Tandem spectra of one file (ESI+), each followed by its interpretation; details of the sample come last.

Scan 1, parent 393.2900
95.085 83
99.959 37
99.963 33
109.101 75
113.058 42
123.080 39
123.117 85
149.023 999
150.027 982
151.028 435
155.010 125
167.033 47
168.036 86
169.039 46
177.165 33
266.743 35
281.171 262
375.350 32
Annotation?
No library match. Formula: undetermined. Small ions: 123.117 C9H15+, 109.101 C8H13+, 95.085 C7H11+. Retention time: 32.7 min.

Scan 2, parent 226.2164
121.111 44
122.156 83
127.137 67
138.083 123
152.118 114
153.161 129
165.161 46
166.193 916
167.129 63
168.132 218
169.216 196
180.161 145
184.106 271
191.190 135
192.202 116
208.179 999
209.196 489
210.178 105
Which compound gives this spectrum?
Composition C14H28NO+; not identified further. This scan alone may not settle the call. Some main peaks are unassigned, so the spectrum may be mixed. Retention time: 33.7 min.

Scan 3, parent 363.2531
95.085 44 C7H11+
109.101 52 C8H13+
121.102 32
123.117 39
149.023 999 C8H5O3+
164.921 35
185.890 31
251.048 105
318.276 54
320.831 62
What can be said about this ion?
Best ion formula, uncertain: C22H35O4+. This scan alone may not settle the call. Estimated probability 0.84. Retention time: 32.1 min.

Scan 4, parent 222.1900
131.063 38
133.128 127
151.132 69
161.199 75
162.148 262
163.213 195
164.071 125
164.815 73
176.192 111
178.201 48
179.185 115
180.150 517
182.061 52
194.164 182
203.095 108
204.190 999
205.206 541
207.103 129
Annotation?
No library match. Formula: undetermined. Losses from the precursor: HNCO to 179.185. Retention time: 35.0 min.

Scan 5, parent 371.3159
101.060 459 C5H9O2+
111.044 999 C6H7O2+
129.055 955 C6H9O3+
133.086 107
147.065 178 C6H11O4+
268.263 84
285.008 53
What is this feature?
[M+H]+ of C22H42O4, probably Di(2-ethylhexyl) adipate, CCCCC(CC)COC(=O)CCCCC(=O)OCC(CC)CCCC. Estimated probability 0.75. Retention time: 32.7 min.
Possible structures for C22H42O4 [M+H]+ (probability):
- Di(2-ethylhexyl) adipate, CCCCC(CC)COC(=O)CCCCC(=O)OCC(CC)CCCC (0.75)
- Dioctyl adipate, CCCCCCCCOC(=O)CCCCC(=O)OCCCCCCCC (0.07)
- other (0.18)

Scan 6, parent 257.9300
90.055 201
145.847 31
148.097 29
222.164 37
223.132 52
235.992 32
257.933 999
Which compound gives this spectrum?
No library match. Formula: undetermined. Retention time: 32.0 min.

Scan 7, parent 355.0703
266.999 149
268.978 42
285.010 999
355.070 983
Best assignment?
Reads as siloxane background ion. Estimated probability 0.95. Retention time: 33.7 min.

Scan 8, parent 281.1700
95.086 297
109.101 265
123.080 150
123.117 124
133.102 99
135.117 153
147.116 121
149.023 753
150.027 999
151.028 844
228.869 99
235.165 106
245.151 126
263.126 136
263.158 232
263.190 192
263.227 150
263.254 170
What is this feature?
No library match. Formula: undetermined. Losses from the precursor: CH2O2 to 235.165. Small ions: 135.117 C10H15+, 123.117 C9H15+, 109.101 C8H13+, 95.086 C7H11+. Retention time: 34.8 min.

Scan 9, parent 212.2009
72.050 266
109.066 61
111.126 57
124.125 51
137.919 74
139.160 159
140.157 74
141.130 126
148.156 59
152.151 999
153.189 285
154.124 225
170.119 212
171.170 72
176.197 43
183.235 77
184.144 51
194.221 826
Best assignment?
Best ion formula, uncertain: C13H26NO+. This scan alone may not settle the call. Some main peaks are unassigned, so the spectrum may be mixed. Retention time: 32.5 min.

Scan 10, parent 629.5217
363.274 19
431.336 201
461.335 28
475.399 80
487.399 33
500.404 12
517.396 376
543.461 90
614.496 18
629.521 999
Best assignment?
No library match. Tentative formulas, best first: C34H69N4O6+ 0.08. Retention time: 34.2 min.

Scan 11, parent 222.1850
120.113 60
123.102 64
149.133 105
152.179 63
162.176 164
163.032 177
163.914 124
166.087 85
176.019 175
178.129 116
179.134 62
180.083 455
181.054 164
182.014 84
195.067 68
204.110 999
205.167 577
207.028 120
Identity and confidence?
Best ion formula, uncertain: C14H24NO+. Some main peaks are unassigned, so the spectrum may be mixed. Retention time: 31.8 min.

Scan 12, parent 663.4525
439.202 105 C26H32O4P+
495.265 999 C30H40O4P+
551.327 689 C34H48O4P+
607.389 260 C38H56O4P+
663.453 91 precursor
Which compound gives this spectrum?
[M+H]+ of C42H63O4P, probably Tris(2,4-di-tert-butylphenyl)phosphate, CC(C)(C)c1ccc(OP(=O)(Oc2ccc(C(C)(C)C)cc2C(C)(C)C)Oc2ccc(C(C)(C)C)cc2C(C)(C)C)c(C(C)(C)C)c1. Estimated probability 0.80. Retention time: 31.8 min.
Possible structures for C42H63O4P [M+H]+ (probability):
- Tris(2,4-di-tert-butylphenyl)phosphate, CC(C)(C)c1ccc(OP(=O)(Oc2ccc(C(C)(C)C)cc2C(C)(C)C)Oc2ccc(C(C)(C)C)cc2C(C)(C)C)c(C(C)(C)C)c1 (0.80)
- tris(3,5-ditert-butylphenyl) phosphate, CC(C)(C)c1cc(OP(=O)(Oc2cc(C(C)(C)C)cc(C(C)(C)C)c2)Oc2cc(C(C)(C)C)cc(C(C)(C)C)c2)cc(C(C)(C)C)c1 (0.04)
- other (0.16)

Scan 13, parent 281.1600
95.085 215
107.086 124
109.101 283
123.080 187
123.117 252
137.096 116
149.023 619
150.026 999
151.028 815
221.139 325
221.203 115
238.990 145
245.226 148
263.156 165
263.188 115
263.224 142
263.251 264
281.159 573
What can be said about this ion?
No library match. Formula: undetermined. Losses from the precursor: C2H4O2 to 221.139. Retention time: 33.8 min.

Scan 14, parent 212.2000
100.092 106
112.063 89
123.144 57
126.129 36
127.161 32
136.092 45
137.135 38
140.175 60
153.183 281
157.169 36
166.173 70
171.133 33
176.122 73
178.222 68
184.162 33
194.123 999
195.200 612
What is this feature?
Best ion formula, uncertain: C13H26NO+. This scan alone may not settle the call. Some main peaks are unassigned, so the spectrum may be mixed. Retention time: 34.0 min.

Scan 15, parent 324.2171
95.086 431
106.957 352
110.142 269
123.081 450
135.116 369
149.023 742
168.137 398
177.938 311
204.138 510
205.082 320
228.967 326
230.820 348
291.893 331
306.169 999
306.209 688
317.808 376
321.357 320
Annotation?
Best ion formula, uncertain: C18H30NO4+. This scan alone may not settle the call. Retention time: 34.2 min.

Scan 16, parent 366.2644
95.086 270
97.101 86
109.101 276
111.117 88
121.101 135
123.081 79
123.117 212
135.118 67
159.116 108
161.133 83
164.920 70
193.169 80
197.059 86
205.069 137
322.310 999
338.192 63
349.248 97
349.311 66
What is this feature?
Best ion formula, uncertain: C21H36NO4+. Some main peaks are unassigned, so the spectrum may be mixed. Retention time: 33.4 min.

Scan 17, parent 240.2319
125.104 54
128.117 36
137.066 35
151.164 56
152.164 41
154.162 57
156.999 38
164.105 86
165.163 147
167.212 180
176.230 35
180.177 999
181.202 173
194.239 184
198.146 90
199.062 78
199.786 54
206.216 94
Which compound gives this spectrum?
Best ion formula, uncertain: C15H30NO+. Some main peaks are unassigned, so the spectrum may be mixed. Retention time: 34.8 min.

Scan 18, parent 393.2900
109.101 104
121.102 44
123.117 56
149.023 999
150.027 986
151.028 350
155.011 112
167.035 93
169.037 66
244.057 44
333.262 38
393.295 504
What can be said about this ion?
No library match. Formula: undetermined. Small ions: 123.117 C9H15+, 109.101 C8H13+. Retention time: 33.8 min.

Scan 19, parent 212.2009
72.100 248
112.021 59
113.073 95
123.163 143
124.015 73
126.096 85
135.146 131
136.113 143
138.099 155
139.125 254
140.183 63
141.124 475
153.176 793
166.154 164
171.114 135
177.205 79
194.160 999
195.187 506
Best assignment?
Best ion formula, uncertain: C13H26NO+. Some main peaks are unassigned, so the spectrum may be mixed. Retention time: 35.1 min.

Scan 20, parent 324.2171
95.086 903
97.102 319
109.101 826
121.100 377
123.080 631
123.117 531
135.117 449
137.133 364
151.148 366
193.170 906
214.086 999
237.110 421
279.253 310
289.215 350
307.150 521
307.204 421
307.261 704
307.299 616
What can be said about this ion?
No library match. Formula: undetermined. Small ions: 151.148 C11H19+, 137.133 C10H17+, 135.117 C10H15+, 123.117 C9H15+, 109.101 C8H13+, 97.102 C7H13+, 95.086 C7H11+. Retention time: 32.5 min.

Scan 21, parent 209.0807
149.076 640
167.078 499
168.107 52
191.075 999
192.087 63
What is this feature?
Best ion formula, uncertain: C11H13O4+. Some main peaks are unassigned, so the spectrum may be mixed. Retention time: 33.5 min.

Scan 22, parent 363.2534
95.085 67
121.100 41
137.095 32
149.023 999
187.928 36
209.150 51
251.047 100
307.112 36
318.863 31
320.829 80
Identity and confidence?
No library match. Tentative formulas, best first: C22H35O4+ 0.53. If right, neutral C22H34O4, [M+H]+. Assuming C22H35O4+: main product ions: 149.023 C8H5O3+, 95.085 C7H11+. Retention time: 34.3 min.

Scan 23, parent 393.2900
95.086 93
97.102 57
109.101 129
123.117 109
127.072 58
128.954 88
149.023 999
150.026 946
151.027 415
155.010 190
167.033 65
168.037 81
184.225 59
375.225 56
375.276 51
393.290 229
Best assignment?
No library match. Formula: undetermined. Small ions: 123.117 C9H15+, 109.101 C8H13+, 95.086 C7H11+. Retention time: 34.8 min.

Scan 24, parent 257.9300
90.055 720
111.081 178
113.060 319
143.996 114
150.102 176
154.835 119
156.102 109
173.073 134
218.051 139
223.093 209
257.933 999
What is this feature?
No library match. Formula: undetermined. Retention time: 33.2 min.

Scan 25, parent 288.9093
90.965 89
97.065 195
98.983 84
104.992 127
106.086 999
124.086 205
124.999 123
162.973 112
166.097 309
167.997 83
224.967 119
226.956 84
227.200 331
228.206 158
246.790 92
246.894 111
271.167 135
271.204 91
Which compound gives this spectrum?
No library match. Formula: undetermined. Retention time: 33.8 min.

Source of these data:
Organism or sample type: Mus musculus; MERS coronavirus
Acquired on: LTQ Orbitrap Velos
Time: day 7
Dose: 5x10^4 pfu
Strain: C57BL/6J-hDPP4
Material: lung
Treatment: icMERS-CoV MA1 infection, 5x10^4 pfu
Method: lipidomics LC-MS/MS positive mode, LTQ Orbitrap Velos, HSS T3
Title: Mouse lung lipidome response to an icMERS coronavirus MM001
